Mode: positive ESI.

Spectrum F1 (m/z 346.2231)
+++ (above 50% of base peak): [60.0449 95.0856 [C7H11+] 99.0442 [C5H7O2+] 107.0856 [C8H11+] 125.0962 130.1227 225.1125 311.1845 [C17H27O5+ (loss of H2O + NH3)]]
++ (15-50%): [59.0497 [C3H7O+] 71.0496 [C4H7O+] 81.0701 [C6H9+] 93.0700 [C7H9+] 95.0493 [C6H7O+] 97.0648 [C6H9O+] 99.0806 [C6H11O+] 101.0598 [C5H9O2+] 109.0649 [C7H9O+] 109.1012 [C8H13+] 111.0807 [C7H11O+] 121.1011 123.0804 125.0599 [C7H9O2+] 127.0753 [C7H11O2+] 135.0802 [C9H11O+] 141.0911 [C8H13O2+] 149.0964 [C10H13O+] 151.1119 [C10H15O+] 153.0912 [C9H13O2+] 155.1069 [C9H15O2+] 184.1333 [C10H18NO2+] 275.1998 283.1537 [C15H23O5+ (loss of C2H9NO)] 293.1740 [C17H25O4+ (loss of 2 H2O + NH3)] 293.2104 311.2207 328.2479]
-> Tentative composition C17H32NO6+. This scan alone may not settle the call. Confidence 0.88. tR 3.1 min.

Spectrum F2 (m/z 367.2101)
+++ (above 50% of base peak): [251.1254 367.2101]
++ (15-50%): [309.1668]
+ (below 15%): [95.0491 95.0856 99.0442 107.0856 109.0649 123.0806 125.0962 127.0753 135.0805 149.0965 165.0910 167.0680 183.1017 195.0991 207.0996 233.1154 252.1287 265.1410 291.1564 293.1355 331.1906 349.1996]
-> Probably not a sample metabolite as such: magnesium adduct ion, MgC16H36O5Cl+. Confidence 0.67. tR 3.0 min.

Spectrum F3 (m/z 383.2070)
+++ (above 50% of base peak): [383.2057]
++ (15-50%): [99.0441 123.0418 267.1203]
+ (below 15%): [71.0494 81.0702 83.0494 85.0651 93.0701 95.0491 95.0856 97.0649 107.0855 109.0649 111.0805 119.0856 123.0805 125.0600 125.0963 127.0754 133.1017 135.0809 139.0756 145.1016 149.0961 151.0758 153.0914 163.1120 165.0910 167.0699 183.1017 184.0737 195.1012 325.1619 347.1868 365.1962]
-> Neutral losses: H2O to 365.1962, 2 H2O to 347.1868. By mass alone: 163.1120 C11H15O+, 145.1016 C11H13+, 135.0809 C9H11O+, 125.0600 C7H9O2+, 119.0856 C9H11+, 109.0649 C7H9O+, 107.0855 C8H11+, 99.0441 C5H7O2+, 97.0649 C6H9O+, 95.0856 C7H11+, 93.0701 C7H9+, 85.0651 C5H9O+, 83.0494 C5H7O+, 81.0702 C6H9+, 71.0494 C4H7O+. No confident formula. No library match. tR 3.0 min.

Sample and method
Source: Homo sapiens
Acquired on: Q Exactive
Study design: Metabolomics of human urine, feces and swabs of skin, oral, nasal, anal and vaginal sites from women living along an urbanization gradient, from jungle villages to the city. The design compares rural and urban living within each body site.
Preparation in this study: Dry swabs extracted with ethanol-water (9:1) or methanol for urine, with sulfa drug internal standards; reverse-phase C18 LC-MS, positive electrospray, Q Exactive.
Sample: method: C18 positive ESI, Q Exactive; clinical group: healthy; extract: ethanol-water (9:1); material: anal region
Dataset: Amerindians UrbanizationGradient
Keywords: feces, urine, skin, urban
